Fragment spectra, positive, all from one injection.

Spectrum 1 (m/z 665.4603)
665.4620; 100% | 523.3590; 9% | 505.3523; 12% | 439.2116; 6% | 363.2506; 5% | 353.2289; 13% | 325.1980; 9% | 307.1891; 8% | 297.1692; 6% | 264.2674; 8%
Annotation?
Unassigned. RT = 10.2 min

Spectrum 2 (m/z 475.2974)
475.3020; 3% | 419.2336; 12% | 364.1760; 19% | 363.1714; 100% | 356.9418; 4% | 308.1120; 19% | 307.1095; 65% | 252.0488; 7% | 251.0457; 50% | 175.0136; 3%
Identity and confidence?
Ion C28H44O4P+, likely [M+H]+ of C28H43O4P; structure open. Likely class: Organic phosphoric acids and derivatives. Estimated probability 0.89. RT = 10.2 min.
Chance of each structure for C28H43O4P [M+H]+: bis(2,4-ditert-butylphenyl) hydrogen phosphate, CC(C)(C)c1ccc(OP(=O)(O)Oc2ccc(C(C)(C)C)cc2C(C)(C)C)c(C(C)(C)C)c1 (0.30) | bis(2,6-ditert-butylphenyl) hydrogen phosphate, CC(C)(C)c1cccc(C(C)(C)C)c1OP(=O)(O)Oc1c(C(C)(C)C)cccc1C(C)(C)C (0.07) | CC(C)(C)CC(C)(C)c1ccc(OP(=O)(O)Oc2ccc(C(C)(C)CC(C)(C)C)cc2)cc1 (0.04) | bis(3,5-ditert-butylphenyl) hydrogen phosphate, CC(C)(C)c1cc(OP(=O)(O)Oc2cc(C(C)(C)C)cc(C(C)(C)C)c2)cc(C(C)(C)C)c1 (0.03) | other (0.56)
Assigned peaks: m/z 251.0457 C12H12O4P+ | m/z 307.1095 C16H20O4P+ | m/z 363.1714 C20H28O4P+ | m/z 419.2336 C24H36O4P+ loss of C4H8

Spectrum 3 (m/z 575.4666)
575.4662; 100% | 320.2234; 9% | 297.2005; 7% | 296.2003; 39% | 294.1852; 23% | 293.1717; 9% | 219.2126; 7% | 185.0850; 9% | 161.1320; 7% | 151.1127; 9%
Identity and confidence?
Low-mass fragments fit 161.1320 C12H17+, 151.1127 C10H15O+. RT = 11.2 min

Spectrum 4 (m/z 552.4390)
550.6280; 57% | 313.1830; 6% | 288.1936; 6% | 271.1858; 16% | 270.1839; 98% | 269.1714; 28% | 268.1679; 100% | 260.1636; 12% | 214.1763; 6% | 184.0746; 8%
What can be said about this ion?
Tentative composition C36H58NO3+. Estimated probability 0.65. RT = 11.0 min.
Assigned peaks: m/z 184.0746 C12H10NO+ | m/z 260.1636 C16H22NO2+ | m/z 268.1679 C18H22NO+ | m/z 270.1839 C18H24NO+ | m/z 288.1936 C18H26NO2+

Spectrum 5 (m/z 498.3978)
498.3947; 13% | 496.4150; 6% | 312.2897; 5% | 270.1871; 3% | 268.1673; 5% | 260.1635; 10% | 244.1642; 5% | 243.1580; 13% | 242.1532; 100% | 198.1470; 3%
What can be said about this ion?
Tentative composition C32H52NO3+. Estimated probability 0.72. RT = 10.2 min.
Assigned peaks: m/z 242.1532 C16H20NO+ | m/z 260.1635 C16H22NO2+ | m/z 268.1673 C18H22NO+ | m/z 312.2897 C19H38NO2+ | m/z 498.3947 C32H52NO3+ precursor

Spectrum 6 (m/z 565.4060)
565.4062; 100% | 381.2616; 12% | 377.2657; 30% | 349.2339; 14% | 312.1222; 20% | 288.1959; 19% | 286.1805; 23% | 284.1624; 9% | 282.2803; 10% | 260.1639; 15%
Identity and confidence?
Tentative composition C40H53O2+. This spectrum alone may not be enough to confirm it. Much of the strong signal is not assigned to this ion. RT = 10.3 min

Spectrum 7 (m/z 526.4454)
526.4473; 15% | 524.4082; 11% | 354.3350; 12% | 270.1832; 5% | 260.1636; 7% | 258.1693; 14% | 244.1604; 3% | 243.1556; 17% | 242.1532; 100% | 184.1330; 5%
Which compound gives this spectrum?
Candidate ion formulas, none certain: C31H60NO5+, score 0.41. RT = 10.3 min

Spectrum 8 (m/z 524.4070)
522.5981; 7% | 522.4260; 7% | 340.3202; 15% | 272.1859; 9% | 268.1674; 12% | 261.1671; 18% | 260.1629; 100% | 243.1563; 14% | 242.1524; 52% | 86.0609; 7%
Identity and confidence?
Ion C34H54NO3+, likely [M+H]+ of C34H53NO3; structure open. Estimated probability 0.83. RT = 10.7 min.
Chance of each structure for C34H53NO3 [M+H]+: CCCCCCCCC=CCCCCCCCC(=O)OCCCCCCCc1cc(=O)c2ccccc2[nH]1 (in silico) (0.18) | other (0.82)
Assigned peaks: m/z 86.0609 C4H8NO+ | m/z 242.1524 C16H20NO+ | m/z 260.1629 C16H22NO2+ | m/z 268.1674 C18H22NO+ | m/z 340.3202 C21H42NO2+

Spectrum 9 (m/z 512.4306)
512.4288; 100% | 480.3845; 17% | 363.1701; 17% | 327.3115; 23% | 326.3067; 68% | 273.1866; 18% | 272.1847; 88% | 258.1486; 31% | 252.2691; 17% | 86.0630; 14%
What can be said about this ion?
Candidate ion formulas, none certain: C30H58NO5+, score 0.50. Under C30H58NO5+: fragment formulas: 326.3067 C20H40NO2+, 272.1847 C14H26NO4+, 252.2691 C17H34N+. RT = 10.4 min

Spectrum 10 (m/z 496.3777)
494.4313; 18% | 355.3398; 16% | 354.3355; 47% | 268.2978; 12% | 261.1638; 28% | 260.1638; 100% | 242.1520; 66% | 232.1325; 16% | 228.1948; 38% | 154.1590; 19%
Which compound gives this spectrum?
Low-mass fragments fit 154.1590 C10H20N+. RT = 10.6 min

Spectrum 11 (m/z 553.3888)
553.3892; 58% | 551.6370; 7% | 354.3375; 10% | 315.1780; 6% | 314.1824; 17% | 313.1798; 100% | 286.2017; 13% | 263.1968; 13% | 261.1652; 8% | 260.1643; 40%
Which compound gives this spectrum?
Tentative composition C30H58NaO5S+. A better scan would help confirm this. Estimated probability 0.69. RT = 10.7 min.
Chance of each structure for C30H58O5S [M+Na]+: Didodecyl 3,3'-sulphinylbispropionate, CCCCCCCCCCCCOC(=O)CC[S+]([O-])CCC(=O)OCCCCCCCCCCCC (0.24) | other (0.76)
Assigned peaks: m/z 263.1968 C15H28NaO2+ | m/z 553.3892 C30H58NaO5S+ precursor

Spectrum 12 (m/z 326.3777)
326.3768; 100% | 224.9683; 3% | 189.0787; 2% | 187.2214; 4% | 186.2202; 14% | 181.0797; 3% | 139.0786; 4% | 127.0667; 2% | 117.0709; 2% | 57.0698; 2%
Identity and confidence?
Tentatively Didecyl-dimethylammonium, CCCCCCCCCC[N+](C)(C)CCCCCCCCCC or a related isomer (C22H48N, [M]+). RT = 10.9 min

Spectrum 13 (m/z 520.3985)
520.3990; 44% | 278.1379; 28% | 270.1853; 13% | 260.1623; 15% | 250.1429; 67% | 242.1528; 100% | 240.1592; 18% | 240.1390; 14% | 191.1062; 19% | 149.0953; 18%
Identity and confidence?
Tentative composition C28H58NO5S+. A better scan would help confirm this. RT = 10.2 min

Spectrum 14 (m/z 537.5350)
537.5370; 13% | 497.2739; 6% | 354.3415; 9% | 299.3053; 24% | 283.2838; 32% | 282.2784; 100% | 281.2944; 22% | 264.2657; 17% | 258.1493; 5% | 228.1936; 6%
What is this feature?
Ion C34H69N2O2+, likely [M+H]+ of C34H68N2O2; structure open. A better scan would help confirm this. Estimated probability 0.91. RT = 10.9 min.
Chance of each structure for C34H68N2O2 [M+H]+: N-[2-(hexadecanoylamino)ethyl]hexadecanamide, CCCCCCCCCCCCCCCC(=O)NCCNC(=O)CCCCCCCCCCCCCCC (0.45) | other (0.55)
Assigned peaks: m/z 228.1936 C13H26NO2+ | m/z 264.2657 C18H34N+ | m/z 281.2944 C18H37N2+ | m/z 282.2784 C18H36NO+ | m/z 299.3053 C18H39N2O+ | m/z 537.5370 C34H69N2O2+ precursor

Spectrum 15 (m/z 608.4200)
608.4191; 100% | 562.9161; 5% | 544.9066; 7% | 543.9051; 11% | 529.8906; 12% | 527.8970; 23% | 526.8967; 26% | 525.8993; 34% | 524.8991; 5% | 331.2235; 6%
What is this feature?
Tentative composition C36H60NNaO3P+. This ion alone may not settle the call. Much of the strong signal is not assigned to this ion. RT = 11.3 min

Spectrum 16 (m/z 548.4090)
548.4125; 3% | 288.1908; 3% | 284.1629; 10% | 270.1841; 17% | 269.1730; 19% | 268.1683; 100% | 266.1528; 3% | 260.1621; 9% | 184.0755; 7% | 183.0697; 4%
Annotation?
Tentative composition C36H54NO3+. Estimated probability 0.50. RT = 10.4 min.
Assigned peaks: m/z 184.0755 C12H10NO+ | m/z 260.1621 C16H22NO2+ | m/z 268.1683 C18H22NO+ | m/z 270.1841 C18H24NO+ | m/z 284.1629 C18H22NO2+ | m/z 548.4125 C36H54NO3+ precursor

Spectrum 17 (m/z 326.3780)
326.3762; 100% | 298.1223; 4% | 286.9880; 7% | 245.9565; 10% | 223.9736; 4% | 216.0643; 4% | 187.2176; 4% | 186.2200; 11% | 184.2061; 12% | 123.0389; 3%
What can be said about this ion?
Tentatively Didecyl-dimethylammonium, CCCCCCCCCC[N+](C)(C)CCCCCCCCCC or a related isomer (C22H48N, [M]+). RT = 10.5 min

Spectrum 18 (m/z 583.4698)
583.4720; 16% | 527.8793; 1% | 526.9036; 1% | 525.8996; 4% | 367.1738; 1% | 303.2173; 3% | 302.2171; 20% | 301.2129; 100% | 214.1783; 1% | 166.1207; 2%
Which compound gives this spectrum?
Tentative composition C36H64NaO4+. A better scan would help confirm this. Estimated probability 0.70. RT = 11.9 min

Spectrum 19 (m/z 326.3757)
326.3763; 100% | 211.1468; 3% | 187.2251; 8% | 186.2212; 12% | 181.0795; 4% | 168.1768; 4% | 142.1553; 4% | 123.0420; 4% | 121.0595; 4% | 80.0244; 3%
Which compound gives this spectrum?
Tentatively Didecyl-dimethylammonium, CCCCCCCCCC[N+](C)(C)CCCCCCCCCC or a related isomer (C22H48N, [M]+). RT = 11.5 min

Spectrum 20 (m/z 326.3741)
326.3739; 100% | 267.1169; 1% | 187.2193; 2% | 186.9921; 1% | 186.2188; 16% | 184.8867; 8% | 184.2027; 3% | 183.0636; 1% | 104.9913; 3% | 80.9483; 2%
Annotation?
Tentative composition C22H48N+. A better scan would help confirm this. RT = 12.6 min

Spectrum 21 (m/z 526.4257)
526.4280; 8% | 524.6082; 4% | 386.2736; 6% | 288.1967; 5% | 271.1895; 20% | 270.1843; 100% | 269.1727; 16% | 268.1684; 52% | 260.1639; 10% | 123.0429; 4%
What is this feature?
Ion C34H56NO3+, likely [M+H]+ of C34H55NO3; structure open. Estimated probability 0.72. RT = 11.0 min.
Chance of each structure for C34H55NO3 [M+H]+: CCCCCCCCCCCCCCCC(=O)OCCCCCCCCCc1cc(=O)c2ccccc2[nH]1 (in silico) (0.13) | other (0.87)
Assigned peaks: m/z 123.0429 C7H7O2+ | m/z 260.1639 C16H22NO2+ | m/z 268.1684 C18H22NO+ | m/z 270.1843 C18H24NO+ | m/z 288.1967 C18H26NO2+ | m/z 526.4280 C34H56NO3+ precursor

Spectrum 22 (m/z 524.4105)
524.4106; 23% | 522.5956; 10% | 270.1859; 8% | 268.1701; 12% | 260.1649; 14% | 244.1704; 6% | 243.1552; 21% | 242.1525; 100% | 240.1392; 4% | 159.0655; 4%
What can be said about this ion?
Ion C34H54NO3+, likely [M+H]+ of C34H53NO3; structure open. A better scan would help confirm this. Estimated probability 0.86. RT = 10.3 min.
Assigned peaks: m/z 240.1392 C16H18NO+ | m/z 242.1525 C16H20NO+ | m/z 244.1704 C16H22NO+ | m/z 260.1649 C16H22NO2+ | m/z 268.1701 C18H22NO+ | m/z 270.1859 C18H24NO+ | m/z 524.4106 C34H54NO3+ precursor

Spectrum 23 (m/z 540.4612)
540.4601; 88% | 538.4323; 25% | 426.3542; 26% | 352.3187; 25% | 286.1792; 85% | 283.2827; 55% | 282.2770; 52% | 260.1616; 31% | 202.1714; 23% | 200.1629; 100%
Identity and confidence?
Tentatively the lipid Cer 32:2;O4 (C32H61NO5, [M+H]+). RT = 10.8 min

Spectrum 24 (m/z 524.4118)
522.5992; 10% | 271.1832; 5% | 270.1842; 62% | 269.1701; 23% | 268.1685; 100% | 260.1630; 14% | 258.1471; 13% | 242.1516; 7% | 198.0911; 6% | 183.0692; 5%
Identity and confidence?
Tentative composition C34H54NO3+. Estimated probability 0.66. RT = 11.0 min.
Assigned peaks: m/z 198.0911 C13H12NO+ | m/z 242.1516 C16H20NO+ | m/z 258.1471 C16H20NO2+ | m/z 260.1630 C16H22NO2+ | m/z 268.1685 C18H22NO+ | m/z 270.1842 C18H24NO+

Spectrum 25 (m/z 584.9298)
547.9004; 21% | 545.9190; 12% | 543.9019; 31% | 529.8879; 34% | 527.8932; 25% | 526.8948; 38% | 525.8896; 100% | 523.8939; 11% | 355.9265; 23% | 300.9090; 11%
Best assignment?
Reads as inorganic or metal-containing ion. Estimated probability 0.80. RT = 12.6 min

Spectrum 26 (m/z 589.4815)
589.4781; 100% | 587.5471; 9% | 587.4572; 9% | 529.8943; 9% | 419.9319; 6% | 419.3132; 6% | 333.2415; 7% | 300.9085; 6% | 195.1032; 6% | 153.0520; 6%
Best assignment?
Tentative composition C37H65O5+. A better scan would help confirm this. RT = 12.3 min

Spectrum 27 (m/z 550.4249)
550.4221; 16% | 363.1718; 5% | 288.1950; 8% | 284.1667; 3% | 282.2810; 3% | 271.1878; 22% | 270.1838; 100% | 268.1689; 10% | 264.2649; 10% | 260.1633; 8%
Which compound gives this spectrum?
Tentative composition C36H56NO3+. Estimated probability 0.53. RT = 10.3 min.
Chance of each structure for C36H55NO3 [M+H]+: CCCCCC=CCC=CCCCCCCCC(=O)OCCCCCCCCCc1cc(=O)c2ccccc2[nH]1 (in silico) (0.11) | other (0.89)
Assigned peaks: m/z 260.1633 C16H22NO2+ | m/z 268.1689 C18H22NO+ | m/z 270.1838 C18H24NO+ | m/z 288.1950 C18H26NO2+ | m/z 550.4221 C36H56NO3+ precursor

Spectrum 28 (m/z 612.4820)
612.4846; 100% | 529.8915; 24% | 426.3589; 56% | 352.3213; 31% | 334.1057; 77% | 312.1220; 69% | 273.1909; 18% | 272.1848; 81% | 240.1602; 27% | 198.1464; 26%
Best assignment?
No annotation. RT = 10.4 min

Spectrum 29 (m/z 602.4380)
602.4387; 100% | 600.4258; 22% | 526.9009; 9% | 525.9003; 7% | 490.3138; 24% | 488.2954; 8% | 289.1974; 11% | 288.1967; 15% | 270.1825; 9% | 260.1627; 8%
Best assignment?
Tentative composition C34H61NNaO6+. A better scan would help confirm this. Estimated probability 0.73. RT = 10.3 min.
Assigned peaks: m/z 288.1967 C18H26NO2+ | m/z 289.1974 C15H29O5+ | m/z 488.2954 C26H43NNaO6+ | m/z 490.3138 C26H45NNaO6+ | m/z 602.4387 C34H61NNaO6+ precursor

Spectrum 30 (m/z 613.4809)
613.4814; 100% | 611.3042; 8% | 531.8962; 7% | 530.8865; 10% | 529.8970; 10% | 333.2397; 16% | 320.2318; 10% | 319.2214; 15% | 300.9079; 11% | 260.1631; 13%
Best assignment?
Tentative composition C39H65O5+. A better scan would help confirm this. RT = 11.5 min

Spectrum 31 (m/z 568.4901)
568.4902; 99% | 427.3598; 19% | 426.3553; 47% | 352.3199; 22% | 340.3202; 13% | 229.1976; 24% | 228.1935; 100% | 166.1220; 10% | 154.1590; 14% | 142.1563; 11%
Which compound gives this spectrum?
Low-mass fragments fit 154.1590 C10H20N+. RT = 11.4 min

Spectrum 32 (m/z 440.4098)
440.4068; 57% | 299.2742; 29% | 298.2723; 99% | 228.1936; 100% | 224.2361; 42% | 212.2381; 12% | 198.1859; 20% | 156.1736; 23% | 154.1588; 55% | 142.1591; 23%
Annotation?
Candidate ion formulas, none certain: C27H54NO3+, score 0.78. If right, neutral C27H53NO3, [M+H]+. Under C27H54NO3+: fragments: 298.2723 C18H36NO2+, 228.1936 C13H26NO2+, 224.2361 C15H30N+, 212.2381 C14H30N+, 198.1859 C12H24NO+, 156.1736 C10H22N+, 154.1588 C10H20N+, 142.1591 C9H20N+. RT = 11.0 min

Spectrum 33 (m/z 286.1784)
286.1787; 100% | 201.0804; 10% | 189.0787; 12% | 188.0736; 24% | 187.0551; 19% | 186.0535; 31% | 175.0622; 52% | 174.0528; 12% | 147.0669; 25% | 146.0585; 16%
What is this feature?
Ion C18H24NO2+, likely [M+H]+ of C18H23NO2; structure open. Estimated probability 0.78. RT = 10.4 min.
Chance of each structure for C18H23NO2 [M+H]+: 1-hydroxy-2-(non-1-en-1-yl)quinolin-4-one, CCCCCCCC=Cc1cc(=O)c2ccccc2n1O (0.13) | 1-hydroxy-2-[(E)-non-2-enyl]quinolin-4-one, CCCCCCC=CCc1cc(=O)c2ccccc2n1O (0.05) | 3-(3-cyclohexylpropyl)-4-hydroxy-1H-quinolin-2-one, O=c1[nH]c2ccccc2c(O)c1CCCC1CCCCC1 (0.04) | other (0.78)
Assigned peaks: m/z 146.0585 C9H8NO+ | m/z 174.0528 C10H8NO2+ | m/z 186.0535 C11H8NO2+ | m/z 286.1787 C18H24NO2+ precursor

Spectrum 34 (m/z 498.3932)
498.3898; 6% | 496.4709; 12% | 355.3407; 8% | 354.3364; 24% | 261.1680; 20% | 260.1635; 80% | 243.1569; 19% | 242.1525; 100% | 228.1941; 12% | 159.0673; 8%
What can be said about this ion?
Ion C32H52NO3+, likely [M+H]+ of C32H51NO3; structure open. Estimated probability 0.70. RT = 10.6 min.
Chance of each structure for C32H51NO3 [M+H]+: CCCCCCCCCCCCCCCC(=O)OCCCCCCCc1cc(=O)c2ccccc2[nH]1 (in silico) (0.13) | other (0.87)
Assigned peaks: m/z 228.1941 C13H26NO2+ | m/z 242.1525 C16H20NO+ | m/z 260.1635 C16H22NO2+ | m/z 354.3364 C22H44NO2+ | m/z 498.3898 C32H52NO3+ precursor

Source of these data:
Organism: Pseudomonas aeruginosa
Mass spectrometer: impact
Time: 72 h
Medium: Soothill artificial sputum medium
Setting: static 24-well plate, 37 C
Porcine gastric mucin % w/v: 0.5
Strain: PAO1
Data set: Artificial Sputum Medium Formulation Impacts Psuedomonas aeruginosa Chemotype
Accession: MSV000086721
